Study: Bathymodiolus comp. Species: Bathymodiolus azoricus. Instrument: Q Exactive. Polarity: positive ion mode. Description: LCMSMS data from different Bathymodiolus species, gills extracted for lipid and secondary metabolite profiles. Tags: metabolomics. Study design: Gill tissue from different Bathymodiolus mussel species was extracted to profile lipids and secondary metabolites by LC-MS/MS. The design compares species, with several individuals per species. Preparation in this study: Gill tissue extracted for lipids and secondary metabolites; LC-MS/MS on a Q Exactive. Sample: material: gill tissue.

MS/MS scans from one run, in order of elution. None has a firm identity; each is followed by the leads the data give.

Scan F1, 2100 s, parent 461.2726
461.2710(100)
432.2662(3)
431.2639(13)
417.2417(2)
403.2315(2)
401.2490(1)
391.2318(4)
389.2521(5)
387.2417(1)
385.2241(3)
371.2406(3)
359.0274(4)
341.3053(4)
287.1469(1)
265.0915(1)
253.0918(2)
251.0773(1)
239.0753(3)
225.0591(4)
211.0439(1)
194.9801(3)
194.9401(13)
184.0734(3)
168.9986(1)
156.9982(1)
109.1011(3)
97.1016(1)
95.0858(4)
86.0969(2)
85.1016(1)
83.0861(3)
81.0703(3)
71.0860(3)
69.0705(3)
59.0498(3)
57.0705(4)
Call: Precursor loses CH2O to 431.2639. By mass alone: 109.1011 C8H13+, 97.1016 C7H13+, 95.0858 C7H11+, 86.0969 C5H12N+, 85.1016 C6H13+, 83.0861 C6H11+, 81.0703 C6H9+, 71.0860 C5H11+, 69.0705 C5H9+, 59.0498 C3H7O+, 57.0705 C4H9+.

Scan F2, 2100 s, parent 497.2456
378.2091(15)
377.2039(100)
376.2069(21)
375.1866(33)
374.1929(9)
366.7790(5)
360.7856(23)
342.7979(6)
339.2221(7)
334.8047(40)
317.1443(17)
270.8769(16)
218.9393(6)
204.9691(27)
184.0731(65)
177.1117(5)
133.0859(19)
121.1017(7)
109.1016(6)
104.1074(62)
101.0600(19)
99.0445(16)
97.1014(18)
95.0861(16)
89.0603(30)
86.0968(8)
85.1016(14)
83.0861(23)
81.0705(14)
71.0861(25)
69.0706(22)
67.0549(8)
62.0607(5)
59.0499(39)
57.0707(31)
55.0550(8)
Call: By mass alone: 121.1017 C9H13+, 109.1016 C8H13+, 104.1074 C5H14NO+, 101.0600 C5H9O2+, 99.0445 C5H7O2+, 97.1014 C7H13+, 95.0861 C7H11+, 89.0603 C4H9O2+, 86.0968 C5H12N+, 85.1016 C6H13+, 83.0861 C6H11+, 81.0705 C6H9+, 71.0861 C5H11+, 69.0706 C5H9+, 67.0549 C5H7+, 62.0607 C2H8NO+, 59.0499 C3H7O+, 57.0707 C4H9+, 55.0550 C4H7+. Often a marker: 104.1074 (choline), 89.0603 (polyethylene glycol unit); isomers are possible.

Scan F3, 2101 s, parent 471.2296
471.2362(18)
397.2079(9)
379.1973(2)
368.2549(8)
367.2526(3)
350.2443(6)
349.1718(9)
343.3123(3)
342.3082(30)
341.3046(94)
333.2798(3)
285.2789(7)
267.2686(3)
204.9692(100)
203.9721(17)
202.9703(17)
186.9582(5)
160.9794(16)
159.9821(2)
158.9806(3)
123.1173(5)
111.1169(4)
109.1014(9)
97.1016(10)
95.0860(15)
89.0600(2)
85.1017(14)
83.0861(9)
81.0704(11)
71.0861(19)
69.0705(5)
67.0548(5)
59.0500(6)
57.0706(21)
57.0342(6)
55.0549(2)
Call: By mass alone: 109.1014 C8H13+, 97.1016 C7H13+, 95.0860 C7H11+, 85.1017 C6H13+, 83.0861 C6H11+, 81.0704 C6H9+, 71.0861 C5H11+, 69.0705 C5H9+, 57.0706 C4H9+, 57.0342 C3H5O+.

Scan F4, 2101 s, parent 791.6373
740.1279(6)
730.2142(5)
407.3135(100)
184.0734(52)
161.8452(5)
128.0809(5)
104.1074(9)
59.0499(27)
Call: By mass alone: 104.1074 C5H14NO+, 59.0499 C3H7O+.

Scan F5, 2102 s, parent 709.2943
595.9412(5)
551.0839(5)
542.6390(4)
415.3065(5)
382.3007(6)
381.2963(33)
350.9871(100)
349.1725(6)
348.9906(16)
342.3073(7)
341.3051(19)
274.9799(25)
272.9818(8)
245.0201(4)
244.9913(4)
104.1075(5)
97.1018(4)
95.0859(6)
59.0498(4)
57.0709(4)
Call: By mass alone: 104.1075 C5H14NO+, 95.0859 C7H11+.

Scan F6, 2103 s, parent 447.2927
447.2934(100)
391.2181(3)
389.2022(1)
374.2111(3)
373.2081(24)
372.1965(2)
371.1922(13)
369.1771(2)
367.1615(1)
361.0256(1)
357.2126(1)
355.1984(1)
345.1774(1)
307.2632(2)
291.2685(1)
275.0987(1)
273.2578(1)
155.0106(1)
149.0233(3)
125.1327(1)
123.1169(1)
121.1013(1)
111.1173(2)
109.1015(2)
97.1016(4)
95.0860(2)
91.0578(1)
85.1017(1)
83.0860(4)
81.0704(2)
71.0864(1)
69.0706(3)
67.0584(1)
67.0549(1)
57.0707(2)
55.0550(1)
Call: Ion formula C21H44NaO8+; adduct and structure open. This ion alone may not settle the call.

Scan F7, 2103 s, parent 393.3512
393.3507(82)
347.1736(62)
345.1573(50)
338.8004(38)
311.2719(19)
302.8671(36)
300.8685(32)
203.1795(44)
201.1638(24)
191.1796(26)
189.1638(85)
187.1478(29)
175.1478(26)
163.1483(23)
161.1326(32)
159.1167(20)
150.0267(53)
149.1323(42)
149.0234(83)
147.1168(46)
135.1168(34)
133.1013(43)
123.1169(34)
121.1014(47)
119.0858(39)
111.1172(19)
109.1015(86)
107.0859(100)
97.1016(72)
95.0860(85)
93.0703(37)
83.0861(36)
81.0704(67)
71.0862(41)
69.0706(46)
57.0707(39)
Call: Formula candidates: C29H45+ 0.66. Assuming C29H45+: fragments: 203.1795 C15H23+, 201.1638 C15H21+, 191.1796 C14H23+, 189.1638 C14H21+, 187.1478 C14H19+, 175.1478 C13H19+, 163.1483 C12H19+, 161.1326 C12H17+, 159.1167 C12H15+, 149.1323 C11H17+, 147.1168 C11H15+, 135.1168 C10H15+, 133.1013 C10H13+, 123.1169 C9H15+, 121.1014 C9H13+, 119.0858 C9H11+, 111.1172 C8H15+, 109.1015 C8H13+, 107.0859 C8H11+, 97.1016 C7H13+, 95.0860 C7H11+, 93.0703 C7H9+, 83.0861 C6H11+, 81.0704 C6H9+, 71.0862 C5H11+, 69.0706 C5H9+, 57.0707 C4H9+.

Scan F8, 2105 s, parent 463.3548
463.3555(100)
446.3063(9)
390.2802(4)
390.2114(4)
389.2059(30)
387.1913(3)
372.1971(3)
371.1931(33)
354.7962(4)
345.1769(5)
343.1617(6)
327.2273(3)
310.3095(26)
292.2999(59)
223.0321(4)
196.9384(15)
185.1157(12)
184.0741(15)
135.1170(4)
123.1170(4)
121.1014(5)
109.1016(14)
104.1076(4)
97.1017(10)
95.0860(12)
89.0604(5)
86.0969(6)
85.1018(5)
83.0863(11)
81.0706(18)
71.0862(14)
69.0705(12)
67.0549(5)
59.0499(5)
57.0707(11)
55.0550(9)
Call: Ion formula C30H48NaO2+; adduct and structure open. This ion alone may not settle the call.

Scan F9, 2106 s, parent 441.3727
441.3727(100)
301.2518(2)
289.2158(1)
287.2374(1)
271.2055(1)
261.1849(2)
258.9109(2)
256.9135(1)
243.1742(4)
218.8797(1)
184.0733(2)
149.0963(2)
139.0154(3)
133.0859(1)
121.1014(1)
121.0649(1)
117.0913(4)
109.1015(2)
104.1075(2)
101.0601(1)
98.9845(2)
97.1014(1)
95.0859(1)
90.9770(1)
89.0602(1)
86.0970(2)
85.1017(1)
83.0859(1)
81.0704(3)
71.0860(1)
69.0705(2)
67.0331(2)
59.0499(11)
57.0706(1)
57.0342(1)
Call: By mass alone: 149.0963 C10H13O+, 121.1014 C9H13+, 121.0649 C8H9O+, 117.0913 C6H13O2+, 109.1015 C8H13+, 104.1075 C5H14NO+, 101.0601 C5H9O2+, 97.1014 C7H13+, 95.0859 C7H11+, 89.0602 C4H9O2+, 86.0970 C5H12N+, 85.1017 C6H13+, 83.0859 C6H11+, 81.0704 C6H9+, 71.0860 C5H11+, 69.0705 C5H9+, 59.0499 C3H7O+, 57.0706 C4H9+, 57.0342 C3H5O+. Often a marker: 104.1075 (choline); isomers are possible.

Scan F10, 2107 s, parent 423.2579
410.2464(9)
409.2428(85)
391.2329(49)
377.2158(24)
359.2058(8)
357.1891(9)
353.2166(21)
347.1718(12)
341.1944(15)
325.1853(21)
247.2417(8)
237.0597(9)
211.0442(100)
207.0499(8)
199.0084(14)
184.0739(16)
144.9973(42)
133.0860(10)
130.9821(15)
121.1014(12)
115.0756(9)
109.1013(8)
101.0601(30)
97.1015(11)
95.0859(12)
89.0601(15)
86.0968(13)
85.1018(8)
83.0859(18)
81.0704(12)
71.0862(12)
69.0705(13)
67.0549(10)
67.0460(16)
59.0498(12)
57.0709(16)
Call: Precursor loses CH4O to 391.2329. By mass alone: 133.0860 C6H13O3+, 121.1014 C9H13+, 115.0756 C6H11O2+, 109.1013 C8H13+, 101.0601 C5H9O2+, 97.1015 C7H13+, 95.0859 C7H11+, 89.0601 C4H9O2+, 86.0968 C5H12N+, 85.1018 C6H13+, 83.0859 C6H11+, 81.0704 C6H9+, 71.0862 C5H11+, 69.0705 C5H9+, 67.0549 C5H7+, 59.0498 C3H7O+.

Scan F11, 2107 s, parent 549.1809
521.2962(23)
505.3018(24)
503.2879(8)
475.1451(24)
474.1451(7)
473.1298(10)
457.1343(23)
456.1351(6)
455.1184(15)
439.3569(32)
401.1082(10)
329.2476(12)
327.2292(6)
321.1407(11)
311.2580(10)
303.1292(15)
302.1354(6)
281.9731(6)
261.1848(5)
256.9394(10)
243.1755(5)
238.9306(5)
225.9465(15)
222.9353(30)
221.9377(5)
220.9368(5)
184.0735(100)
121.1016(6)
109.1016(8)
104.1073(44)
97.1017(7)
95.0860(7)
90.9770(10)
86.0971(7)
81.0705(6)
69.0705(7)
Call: By mass alone: 121.1016 C9H13+, 109.1016 C8H13+, 104.1073 C5H14NO+, 97.1017 C7H13+, 95.0860 C7H11+, 86.0971 C5H12N+, 81.0705 C6H9+, 69.0705 C5H9+. Often a marker: 104.1073 (choline); isomers are possible.

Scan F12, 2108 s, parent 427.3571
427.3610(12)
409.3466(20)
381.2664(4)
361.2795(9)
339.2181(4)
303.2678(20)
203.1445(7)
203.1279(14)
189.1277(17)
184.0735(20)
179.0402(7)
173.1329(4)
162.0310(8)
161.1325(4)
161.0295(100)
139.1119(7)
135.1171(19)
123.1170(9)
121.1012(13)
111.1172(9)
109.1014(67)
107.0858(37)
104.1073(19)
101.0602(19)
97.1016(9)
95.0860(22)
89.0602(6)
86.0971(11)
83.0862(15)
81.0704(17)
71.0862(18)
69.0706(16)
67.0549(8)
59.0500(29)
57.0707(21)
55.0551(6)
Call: Precursor loses H2O to 409.3466. By mass alone: 139.1119 C9H15O+, 135.1171 C10H15+, 123.1170 C9H15+, 121.1012 C9H13+, 111.1172 C8H15+, 109.1014 C8H13+, 107.0858 C8H11+, 104.1073 C5H14NO+, 101.0602 C5H9O2+, 97.1016 C7H13+, 95.0860 C7H11+, 89.0602 C4H9O2+, 86.0971 C5H12N+, 83.0862 C6H11+, 81.0704 C6H9+, 71.0862 C5H11+, 69.0706 C5H9+, 67.0549 C5H7+, 59.0500 C3H7O+, 57.0707 C4H9+, 55.0551 C4H7+. Often a marker: 104.1073 (choline); isomers are possible.

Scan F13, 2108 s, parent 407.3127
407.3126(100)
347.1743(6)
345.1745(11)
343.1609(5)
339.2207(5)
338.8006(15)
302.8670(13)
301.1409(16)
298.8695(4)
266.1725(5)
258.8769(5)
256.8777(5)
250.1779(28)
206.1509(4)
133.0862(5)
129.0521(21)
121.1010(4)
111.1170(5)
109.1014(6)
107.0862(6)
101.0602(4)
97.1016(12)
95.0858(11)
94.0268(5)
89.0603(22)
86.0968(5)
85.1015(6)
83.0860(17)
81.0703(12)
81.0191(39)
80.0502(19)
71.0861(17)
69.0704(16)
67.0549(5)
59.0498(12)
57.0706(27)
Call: By mass alone: 133.0862 C6H13O3+, 121.1010 C9H13+, 111.1170 C8H15+, 109.1014 C8H13+, 107.0862 C8H11+, 101.0602 C5H9O2+, 97.1016 C7H13+, 95.0858 C7H11+, 89.0603 C4H9O2+, 86.0968 C5H12N+, 85.1015 C6H13+, 83.0860 C6H11+, 81.0703 C6H9+, 80.0502 C5H6N+, 71.0861 C5H11+, 69.0704 C5H9+, 67.0549 C5H7+, 59.0498 C3H7O+, 57.0706 C4H9+. Often a marker: 89.0603 (polyethylene glycol unit); isomers are possible.

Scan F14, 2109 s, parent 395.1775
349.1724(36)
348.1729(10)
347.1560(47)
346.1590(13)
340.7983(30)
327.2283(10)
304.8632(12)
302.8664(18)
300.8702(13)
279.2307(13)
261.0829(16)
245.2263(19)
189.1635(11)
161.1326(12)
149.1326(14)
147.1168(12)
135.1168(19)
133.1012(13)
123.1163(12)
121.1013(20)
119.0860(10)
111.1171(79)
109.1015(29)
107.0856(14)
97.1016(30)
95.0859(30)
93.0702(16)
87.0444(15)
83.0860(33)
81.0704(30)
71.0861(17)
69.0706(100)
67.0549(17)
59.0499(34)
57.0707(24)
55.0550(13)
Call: Precursor loses CH2O2 to 349.1724. By mass alone: 161.1326 C12H17+, 149.1326 C11H17+, 147.1168 C11H15+, 135.1168 C10H15+, 133.1012 C10H13+, 121.1013 C9H13+, 119.0860 C9H11+, 111.1171 C8H15+, 109.1015 C8H13+, 107.0856 C8H11+, 97.1016 C7H13+, 95.0859 C7H11+, 93.0702 C7H9+, 87.0444 C4H7O2+, 83.0860 C6H11+, 81.0704 C6H9+, 71.0861 C5H11+, 69.0706 C5H9+, 67.0549 C5H7+, 59.0499 C3H7O+, 57.0707 C4H9+, 55.0550 C4H7+. Formula candidates: C14H27N4O9+ 0.42.

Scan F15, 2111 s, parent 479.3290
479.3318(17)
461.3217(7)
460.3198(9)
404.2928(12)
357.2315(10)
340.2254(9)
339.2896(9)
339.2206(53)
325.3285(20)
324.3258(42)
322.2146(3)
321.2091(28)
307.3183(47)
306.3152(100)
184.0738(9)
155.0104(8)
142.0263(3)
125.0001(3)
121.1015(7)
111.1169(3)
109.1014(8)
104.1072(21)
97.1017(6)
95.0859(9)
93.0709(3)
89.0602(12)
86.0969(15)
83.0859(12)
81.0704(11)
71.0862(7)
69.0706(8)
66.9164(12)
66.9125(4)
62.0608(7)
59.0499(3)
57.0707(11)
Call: By mass alone: 121.1015 C9H13+, 109.1014 C8H13+, 104.1072 C5H14NO+, 97.1017 C7H13+, 95.0859 C7H11+, 89.0602 C4H9O2+, 86.0969 C5H12N+, 83.0859 C6H11+, 81.0704 C6H9+, 71.0862 C5H11+, 69.0706 C5H9+, 62.0608 C2H8NO+, 57.0707 C4H9+. Often a marker: 104.1072 (choline); isomers are possible.

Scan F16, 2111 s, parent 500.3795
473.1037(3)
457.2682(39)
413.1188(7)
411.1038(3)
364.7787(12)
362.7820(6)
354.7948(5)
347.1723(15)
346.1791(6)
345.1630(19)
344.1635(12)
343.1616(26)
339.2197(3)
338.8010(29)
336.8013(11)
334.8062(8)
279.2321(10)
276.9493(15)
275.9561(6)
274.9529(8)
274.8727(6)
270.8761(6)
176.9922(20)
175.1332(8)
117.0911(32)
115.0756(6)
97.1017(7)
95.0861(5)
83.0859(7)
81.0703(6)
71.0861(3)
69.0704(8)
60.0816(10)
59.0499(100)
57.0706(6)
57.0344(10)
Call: Likely PPG (8), CC(O)COC(C)COC(C)COC(C)COC(C)COC(C)COC(C)COC(C)CO (C24H50O9, [M+NH4]+). Much of the strong signal is not assigned to this ion.
